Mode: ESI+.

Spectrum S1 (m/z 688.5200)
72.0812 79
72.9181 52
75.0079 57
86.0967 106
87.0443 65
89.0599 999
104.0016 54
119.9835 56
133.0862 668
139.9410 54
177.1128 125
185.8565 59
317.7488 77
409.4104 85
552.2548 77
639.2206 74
Tentatively CCCCCCCCCCCCOCCOCCOCCOCCOCCOCCOCCOCCOCCOCCOCCO or a related isomer (C34H70O12, [M+NH4]+). Likely class: Organooxygen compounds. Observed at 6.9 min.
Fragment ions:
75.0079 C2H3O3+
87.0443 C4H7O2+
89.0599 C4H9O2+
133.0862 C6H13O3+
177.1128 C8H17O4+
Possible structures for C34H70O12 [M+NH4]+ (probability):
CCCCCCCCCCCCOCCOCCOCCOCCOCCOCCOCCOCCOCCOCCOCCO: 65%
not listed: 35%

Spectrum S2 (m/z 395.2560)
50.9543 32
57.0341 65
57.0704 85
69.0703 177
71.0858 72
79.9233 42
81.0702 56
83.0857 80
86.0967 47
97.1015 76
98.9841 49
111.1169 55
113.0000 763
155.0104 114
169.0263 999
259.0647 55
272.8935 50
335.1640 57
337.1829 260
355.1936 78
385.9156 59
A weak lead: LPA O-16:1, C19H39O6P, [M+H]+. A better scan would help confirm this. Observed at 7.0 min.
Fragment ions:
57.0341 C3H5O+
57.0704 C4H9+
69.0703 C5H9+
71.0858 C5H11+
81.0702 C6H9+
83.0857 C6H11+
97.1015 C7H13+
98.9841 H4O4P+
111.1169 C8H15+
113.0000 CH6O4P+
155.0104 C3H8O5P+
169.0263 C4H10O5P+

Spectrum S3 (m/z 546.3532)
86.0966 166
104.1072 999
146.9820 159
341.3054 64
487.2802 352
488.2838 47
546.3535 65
Likely formula C26H54NO7P ([M+Na]+, ion C26H54NNaO7P+). Likely class: Glycerophospholipids. Observed at 6.9 min.
Fragment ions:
86.0966 C5H12N+
104.1072 C5H14NO+
146.9820 C2H5NaO4P+
341.3054 C21H41O3+
487.2802 C23H45NaO7P+
546.3535 C26H54NNaO7P+ precursor

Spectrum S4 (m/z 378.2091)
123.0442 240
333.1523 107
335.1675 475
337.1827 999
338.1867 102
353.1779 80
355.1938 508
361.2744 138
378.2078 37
Neutral losses: C2H7N to 333.1523. By mass alone: 123.0442 C7H7O2+. Observed at 7.0 min.

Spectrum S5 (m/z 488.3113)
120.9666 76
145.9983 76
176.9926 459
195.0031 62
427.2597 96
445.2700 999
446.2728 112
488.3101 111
Probably LPE O-18:1, C23H48NO6P, as [M+Na]+. Observed at 7.0 min.
Fragment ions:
145.9983 C2H6NNaO3P+
176.9926 C3H7NaO5P+
195.0031 C3H9NaO6P+
427.2597 C21H41NaO5P+
445.2700 C21H43NaO6P+
488.3101 C23H48NNaO6P+ precursor

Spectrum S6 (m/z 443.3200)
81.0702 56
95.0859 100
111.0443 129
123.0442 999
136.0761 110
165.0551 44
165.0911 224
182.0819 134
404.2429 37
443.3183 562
By mass alone: 136.0761 C8H10NO+, 123.0442 C7H7O2+, 111.0443 C6H7O2+, 95.0859 C7H11+, 81.0702 C6H9+. Observed at 7.1 min.

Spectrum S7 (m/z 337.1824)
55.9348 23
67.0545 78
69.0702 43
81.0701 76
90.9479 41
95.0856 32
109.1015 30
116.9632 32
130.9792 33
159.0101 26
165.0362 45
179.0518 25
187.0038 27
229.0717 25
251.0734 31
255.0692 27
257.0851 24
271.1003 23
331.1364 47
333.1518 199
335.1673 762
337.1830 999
By mass alone: 81.0701 C6H9+, 69.0702 C5H9+, 67.0545 C5H7+. Observed at 7.0 min.

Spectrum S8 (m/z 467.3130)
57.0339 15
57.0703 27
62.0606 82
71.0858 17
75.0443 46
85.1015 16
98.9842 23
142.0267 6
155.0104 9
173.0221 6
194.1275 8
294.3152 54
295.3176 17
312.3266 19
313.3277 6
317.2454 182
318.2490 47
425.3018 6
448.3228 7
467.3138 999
Tentative composition C28H44NaO4+. A better scan would help confirm this. Observed at 6.9 min.
Fragment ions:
57.0339 C3H5O+
57.0703 C4H9+
71.0858 C5H11+
75.0443 C3H7O2+
85.1015 C6H13+
317.2454 C19H34NaO2+
467.3138 C28H44NaO4+ precursor

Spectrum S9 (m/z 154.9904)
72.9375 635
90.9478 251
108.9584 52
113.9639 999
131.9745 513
Likely inorganic or metal-containing ion. Observed at 7.1 min.

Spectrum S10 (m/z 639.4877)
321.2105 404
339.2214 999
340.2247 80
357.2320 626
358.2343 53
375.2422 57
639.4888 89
Tentative formulas, best first: C34H73O6P2+ 0.27. Observed at 7.0 min.

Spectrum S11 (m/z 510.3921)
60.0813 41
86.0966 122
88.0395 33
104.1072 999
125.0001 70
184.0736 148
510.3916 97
Likely formula C26H56NO6P ([M+H]+, ion C26H57NO6P+). Observed at 7.0 min.
Fragment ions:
60.0813 C3H10N+
86.0966 C5H12N+
104.1072 C5H14NO+
125.0001 C2H6O4P+
184.0736 C5H15NO4P+
510.3916 C26H57NO6P+ precursor

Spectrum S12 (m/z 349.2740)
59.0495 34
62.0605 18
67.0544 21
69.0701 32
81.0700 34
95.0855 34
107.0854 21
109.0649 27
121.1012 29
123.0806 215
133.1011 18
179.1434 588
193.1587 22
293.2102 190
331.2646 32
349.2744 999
Likely formula C22H36O3 ([M+H]+, ion C22H37O3+). Observed at 7.0 min.
Fragment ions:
59.0495 C3H7O+
69.0701 C5H9+
81.0700 C6H9+
95.0855 C7H11+
109.0649 C7H9O+
121.1012 C9H13+
123.0806 C8H11O+
179.1434 C12H19O+
331.2646 C22H35O2+
349.2744 C22H37O3+ precursor
Possible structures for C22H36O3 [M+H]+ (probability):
12,15-Epoxy-13,14-dimethyleicosa-10,12,14-trienoic acid, CCCCCc1oc(C=CCCCCCCCCC(=O)O)c(C)c1C: 38%
not listed: 62%

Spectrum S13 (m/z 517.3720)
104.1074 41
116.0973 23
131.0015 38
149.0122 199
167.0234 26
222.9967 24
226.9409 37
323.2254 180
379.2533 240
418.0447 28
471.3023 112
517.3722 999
The ion is C26H54NaO8+. This ion alone may not settle the call. Observed at 7.0 min.

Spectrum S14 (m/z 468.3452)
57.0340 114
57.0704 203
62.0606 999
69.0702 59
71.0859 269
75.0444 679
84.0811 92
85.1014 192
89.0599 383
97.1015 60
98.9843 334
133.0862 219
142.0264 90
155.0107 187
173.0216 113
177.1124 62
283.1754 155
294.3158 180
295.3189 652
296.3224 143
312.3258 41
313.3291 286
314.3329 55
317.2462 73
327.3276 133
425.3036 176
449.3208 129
A weak lead: LPE O-18:0, C23H50NO6P, [M+H]+. Observed at 7.0 min.
Fragment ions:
57.0340 C3H5O+
57.0704 C4H9+
62.0606 C2H8NO+
69.0702 C5H9+
71.0859 C5H11+
75.0444 C3H7O2+
84.0811 C5H10N+
85.1014 C6H13+
97.1015 C7H13+
98.9843 H4O4P+
142.0264 C2H9NO4P+
155.0107 C3H8O5P+
173.0216 C3H10O6P+
294.3158 C20H40N+
312.3258 C20H42NO+
327.3276 C21H43O2+
425.3036 C21H46O6P+

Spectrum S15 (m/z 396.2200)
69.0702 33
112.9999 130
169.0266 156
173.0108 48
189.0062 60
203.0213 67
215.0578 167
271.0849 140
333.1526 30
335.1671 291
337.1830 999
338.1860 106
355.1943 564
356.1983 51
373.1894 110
Tentative formulas, best first: C21H34NO4S+ 0.28. Observed at 7.0 min.

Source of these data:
Organism: Mus musculus
Acquired on: Q Exactive
Study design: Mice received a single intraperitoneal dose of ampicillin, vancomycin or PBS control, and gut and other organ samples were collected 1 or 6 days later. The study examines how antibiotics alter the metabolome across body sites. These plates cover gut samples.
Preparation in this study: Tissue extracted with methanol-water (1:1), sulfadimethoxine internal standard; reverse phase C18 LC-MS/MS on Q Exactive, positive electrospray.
Material: caecum
Extract: methanol-water (1:1)
Method: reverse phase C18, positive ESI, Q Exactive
Title: ABX 3D Mouse Plates 1-16
Tags: 3DMouse
Accession: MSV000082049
